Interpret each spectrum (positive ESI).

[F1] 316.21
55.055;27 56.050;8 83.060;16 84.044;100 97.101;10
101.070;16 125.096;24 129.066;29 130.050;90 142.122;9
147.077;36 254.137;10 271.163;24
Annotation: Low-mass fragments fit 125.096 C8H13O+, 101.070 C4H9N2O+, 97.101 C7H13+, 84.044 C4H6NO+, 83.060 C4H7N2+, 56.050 C3H6N+, 55.055 C4H7+. Often a marker: 84.044 (glutamate or glutamine fragment); isomers are possible. Formula: undetermined. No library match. Observed at 256 s.

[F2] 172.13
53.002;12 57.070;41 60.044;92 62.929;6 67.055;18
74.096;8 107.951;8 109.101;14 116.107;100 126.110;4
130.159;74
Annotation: Low-mass fragments fit 116.107 C6H14NO+, 74.096 C4H12N+. Formula: undetermined. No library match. Observed at 256 s.

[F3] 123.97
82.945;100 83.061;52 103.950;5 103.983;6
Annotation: Reads as inorganic or metal-containing ion. Observed at 259 s.

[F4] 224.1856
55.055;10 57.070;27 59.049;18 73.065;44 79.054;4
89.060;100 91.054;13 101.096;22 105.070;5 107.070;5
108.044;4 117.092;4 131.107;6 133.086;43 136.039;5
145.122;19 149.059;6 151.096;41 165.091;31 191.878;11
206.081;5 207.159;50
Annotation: Low-mass fragments fit 107.070 C4H11O3+. Formula: undetermined. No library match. Observed at 254 s.

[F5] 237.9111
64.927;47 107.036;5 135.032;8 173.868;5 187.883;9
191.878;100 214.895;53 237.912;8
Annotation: Reads as inorganic or metal-containing ion. Observed at 257 s.

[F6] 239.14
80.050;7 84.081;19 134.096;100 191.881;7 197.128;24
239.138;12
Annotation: Low-mass fragments fit 134.096 C9H12N+, 84.081 C5H10N+, 80.050 C5H6N+. Often a marker: 84.081 (lysine or pipecolate immonium); isomers are possible. Formula: undetermined. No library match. Observed at 255 s.

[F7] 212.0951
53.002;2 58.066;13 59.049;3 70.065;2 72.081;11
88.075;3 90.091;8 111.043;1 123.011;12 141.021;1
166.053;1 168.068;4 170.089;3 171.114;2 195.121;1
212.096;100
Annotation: Low-mass fragments fit 90.091 C4H12NO+, 88.075 C4H10NO+, 72.081 C4H10N+, 70.065 C4H8N+, 59.049 C3H7O+, 58.066 C3H8N+. Formula: undetermined. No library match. Observed at 257 s.

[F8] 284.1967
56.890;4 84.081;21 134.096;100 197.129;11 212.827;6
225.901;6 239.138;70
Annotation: Low-mass fragments fit 134.096 C9H12N+, 84.081 C5H10N+. Often a marker: 84.081 (lysine or pipecolate immonium); isomers are possible. Formula: undetermined. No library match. Observed at 256 s.

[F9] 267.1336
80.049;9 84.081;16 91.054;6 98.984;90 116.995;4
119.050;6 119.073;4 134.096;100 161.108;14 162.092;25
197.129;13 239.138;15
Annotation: Low-mass fragments fit 134.096 C9H12N+, 91.054 C7H7+, 84.081 C5H10N+, 80.049 C5H6N+. Often a marker: 84.081 (lysine or pipecolate immonium); isomers are possible. Formula: undetermined. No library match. Observed at 259 s.

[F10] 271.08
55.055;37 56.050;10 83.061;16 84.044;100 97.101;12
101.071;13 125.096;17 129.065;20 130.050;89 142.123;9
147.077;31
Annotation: Low-mass fragments fit 147.077 C5H11N2O3+, 130.050 C5H8NO3+, 129.065 C5H9N2O2+, 125.096 C8H13O+, 101.071 C4H9N2O+, 97.101 C7H13+, 84.044 C4H6NO+, 83.061 C4H7N2+, 56.050 C3H6N+, 55.055 C4H7+. Often a marker: 84.044 (glutamate or glutamine fragment); isomers are possible. Formula: undetermined. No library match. Observed at 254 s.

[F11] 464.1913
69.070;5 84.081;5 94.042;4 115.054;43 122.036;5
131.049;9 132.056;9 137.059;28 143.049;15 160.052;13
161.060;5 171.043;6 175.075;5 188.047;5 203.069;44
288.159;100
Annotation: Low-mass fragments fit 115.054 C9H7+, 84.081 C5H10N+, 69.070 C5H9+. Formula: undetermined. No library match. Observed at 256 s.

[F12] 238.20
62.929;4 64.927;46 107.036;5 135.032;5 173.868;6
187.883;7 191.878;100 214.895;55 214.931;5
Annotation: Reads as inorganic or metal-containing ion. Observed at 259 s.

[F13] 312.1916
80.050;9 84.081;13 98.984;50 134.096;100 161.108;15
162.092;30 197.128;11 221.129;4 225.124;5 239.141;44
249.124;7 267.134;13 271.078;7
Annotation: Low-mass fragments fit 134.096 C9H12N+, 84.081 C5H10N+, 80.050 C5H6N+. Formula: undetermined. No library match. Observed at 259 s.

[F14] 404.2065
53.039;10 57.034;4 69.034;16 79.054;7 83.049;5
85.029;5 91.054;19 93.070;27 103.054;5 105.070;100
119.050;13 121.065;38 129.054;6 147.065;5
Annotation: Low-mass fragments fit 121.065 C8H9O+, 105.070 C8H9+, 93.070 C7H9+, 91.054 C7H7+, 79.054 C6H7+, 69.034 C4H5O+, 53.039 C4H5+. Often a marker: 91.054 (benzyl or tropylium); isomers are possible. Formula: undetermined. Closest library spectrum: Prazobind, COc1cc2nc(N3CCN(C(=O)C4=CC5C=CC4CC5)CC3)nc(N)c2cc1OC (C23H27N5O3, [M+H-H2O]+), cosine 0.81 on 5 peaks; too weak to name it. Observed at 259 s.

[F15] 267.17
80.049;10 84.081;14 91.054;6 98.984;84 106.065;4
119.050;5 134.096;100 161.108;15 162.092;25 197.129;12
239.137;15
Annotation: Low-mass fragments fit 134.096 C9H12N+, 91.054 C7H7+, 84.081 C5H10N+, 80.049 C5H6N+. Formula: undetermined. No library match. Observed at 259 s.

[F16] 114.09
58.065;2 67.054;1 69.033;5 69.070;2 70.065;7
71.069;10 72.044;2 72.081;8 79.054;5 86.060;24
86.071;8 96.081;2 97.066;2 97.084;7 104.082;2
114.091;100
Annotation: Low-mass fragments fit 96.081 C6H10N+, 86.071 C3H8N3+, 86.060 C4H8NO+, 72.081 C4H10N+, 72.044 C3H6NO+, 70.065 C4H8N+, 69.070 C5H9+, 69.033 C4H5O+, 67.054 C5H7+, 58.065 C3H8N+. Often a marker: 70.065 (proline immonium); isomers are possible. Formula: undetermined. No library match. Observed at 257 s.

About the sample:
Species: Homo sapiens
Acquired on: Q Exactive
Smoking: NonSmoker
Extract: chloroform/methanol/water (1:3:1)
Material: urine
Clinical group: resistant hypertension patients
Method: pHILIC, Q Exactive, positive mode MS/MS
Data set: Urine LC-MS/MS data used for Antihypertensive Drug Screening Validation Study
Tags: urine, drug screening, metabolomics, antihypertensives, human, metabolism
